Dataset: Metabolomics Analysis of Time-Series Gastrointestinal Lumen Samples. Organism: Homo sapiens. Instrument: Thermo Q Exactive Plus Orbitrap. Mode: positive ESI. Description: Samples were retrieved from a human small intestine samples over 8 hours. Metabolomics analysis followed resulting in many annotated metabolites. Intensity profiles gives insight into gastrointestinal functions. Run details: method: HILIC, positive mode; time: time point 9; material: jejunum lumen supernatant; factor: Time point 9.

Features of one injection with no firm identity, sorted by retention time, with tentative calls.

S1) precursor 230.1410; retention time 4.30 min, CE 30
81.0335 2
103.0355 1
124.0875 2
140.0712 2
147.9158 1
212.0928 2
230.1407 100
Composition C12H16N5+; not identified further. A better scan would help confirm this.

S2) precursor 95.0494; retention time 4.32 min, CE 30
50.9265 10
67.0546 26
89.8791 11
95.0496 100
Ion formula probably C6H7O+.
Annotated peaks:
- 95.0496 C6H7O+ precursor
- 67.0546 C5H7+ (CO lost)

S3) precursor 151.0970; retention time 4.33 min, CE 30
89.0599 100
Likely formula C6H14O4 ([M+H]+, ion C6H15O4+).
Annotated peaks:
- 89.0599 C4H9O2+ (C2H6O2 lost)
Structure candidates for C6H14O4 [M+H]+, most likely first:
- Triethylene glycol, OCCOCCOCCO: 41%
- other: 59%

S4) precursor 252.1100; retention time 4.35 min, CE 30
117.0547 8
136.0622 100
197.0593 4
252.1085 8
[M+H]+ of C10H13N5O3; best candidate, uncertain: Deoxyadenosine, Nc1ncnc2c1ncn2C1CC(O)C(CO)O1.
Annotated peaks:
- 252.1085 C10H14N5O3+ precursor
- 136.0622 C5H6N5+ (C5H8O3 lost)
- 117.0547 C5H9O3+ (C5H5N5 lost)
Structure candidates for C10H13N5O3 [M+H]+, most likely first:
- Deoxyadenosine, Nc1ncnc2c1ncn2C1CC(O)C(CO)O1: 56%
- 5'-deoxyadenosine, CC1OC(n2cnc3c(N)ncnc32)C(O)C1O: 5%
- other: 39%

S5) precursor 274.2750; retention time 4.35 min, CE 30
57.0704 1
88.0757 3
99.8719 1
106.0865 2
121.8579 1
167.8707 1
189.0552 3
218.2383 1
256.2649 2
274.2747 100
Tentatively Lauryldiethanolamine, CCCCCCCCCCCCN(CCO)CCO or a related isomer (C16H35NO2, [M+H]+).
Annotated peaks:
- 274.2747 C16H36NO2+ precursor
- 256.2649 C16H34NO+ (H2O lost)
- 106.0865 C4H12NO2+ (C12H24 lost)
- 88.0757 C4H10NO+ (C12H26O lost)
- 57.0704 C4H9+
Structure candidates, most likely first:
- Lauryldiethanolamine, CCCCCCCCCCCCN(CCO)CCO as [M+H]+: 56%
- Palmitic acid, CCCCCCCCCCCCCCCC(=O)O as [M+NH4]+: 21%
- Methyl pentadecanoate, CCCCCCCCCCCCCCC(=O)OC as [M+NH4]+: 3%
- other: 20%

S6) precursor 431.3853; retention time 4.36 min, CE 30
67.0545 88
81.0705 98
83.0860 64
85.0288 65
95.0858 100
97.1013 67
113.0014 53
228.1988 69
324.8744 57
Ion formula probably C24H51N2O4+. A better scan would help confirm this.
Annotated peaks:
- 97.1013 C7H13+
- 95.0858 C7H11+
- 85.0288 C4H5O2+
- 83.0860 C6H11+
- 81.0705 C6H9+
- 67.0545 C5H7+

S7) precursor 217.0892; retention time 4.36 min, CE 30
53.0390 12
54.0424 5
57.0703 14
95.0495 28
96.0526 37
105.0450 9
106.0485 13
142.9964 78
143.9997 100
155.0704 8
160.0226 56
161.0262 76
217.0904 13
Probably not a sample metabolite as such: magnesium adduct ion, MgC4H16N3O4Na+.

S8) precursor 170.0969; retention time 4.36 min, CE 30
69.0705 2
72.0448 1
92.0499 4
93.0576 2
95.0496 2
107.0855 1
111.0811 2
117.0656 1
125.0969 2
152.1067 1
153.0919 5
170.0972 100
Composition C12H12N+; not identified further.
